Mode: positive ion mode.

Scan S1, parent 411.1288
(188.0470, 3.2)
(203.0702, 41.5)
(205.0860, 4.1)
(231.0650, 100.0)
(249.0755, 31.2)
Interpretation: Formula: undetermined. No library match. RT = 141 s

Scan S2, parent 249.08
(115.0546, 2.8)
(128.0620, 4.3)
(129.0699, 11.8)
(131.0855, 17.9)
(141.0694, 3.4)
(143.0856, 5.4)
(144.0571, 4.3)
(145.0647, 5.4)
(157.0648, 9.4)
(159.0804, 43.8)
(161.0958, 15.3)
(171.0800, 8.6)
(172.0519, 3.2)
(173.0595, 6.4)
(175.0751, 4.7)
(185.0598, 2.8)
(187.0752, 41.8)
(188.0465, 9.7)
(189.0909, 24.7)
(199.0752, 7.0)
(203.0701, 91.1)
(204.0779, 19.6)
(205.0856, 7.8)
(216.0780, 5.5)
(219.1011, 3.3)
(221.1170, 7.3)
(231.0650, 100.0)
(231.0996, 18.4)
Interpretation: Low-mass fragments fit 143.0856 C11H11+, 131.0855 C10H11+, 129.0699 C10H9+. Formula: undetermined. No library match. RT = 156 s

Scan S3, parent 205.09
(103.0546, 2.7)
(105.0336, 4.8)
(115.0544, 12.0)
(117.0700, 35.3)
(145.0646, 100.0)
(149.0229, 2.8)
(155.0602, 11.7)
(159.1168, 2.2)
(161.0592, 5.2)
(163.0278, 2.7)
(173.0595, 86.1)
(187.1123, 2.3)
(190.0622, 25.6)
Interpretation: Reads as calcium adduct ion (CaC11H17O+). Estimated probability 0.55. RT = 167 s

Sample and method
Listed for the study as a whole: Homo sapiens, Felis catus
Mass spectrometer: qExactive
Preparation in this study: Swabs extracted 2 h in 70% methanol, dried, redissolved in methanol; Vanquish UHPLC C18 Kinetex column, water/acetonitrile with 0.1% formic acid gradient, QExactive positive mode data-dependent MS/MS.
Extract: 70% methanol swab extract
Method: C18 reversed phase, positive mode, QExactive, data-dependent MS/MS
Dataset: Fermentation Festival Samples GNPS
Tags: Fermentation
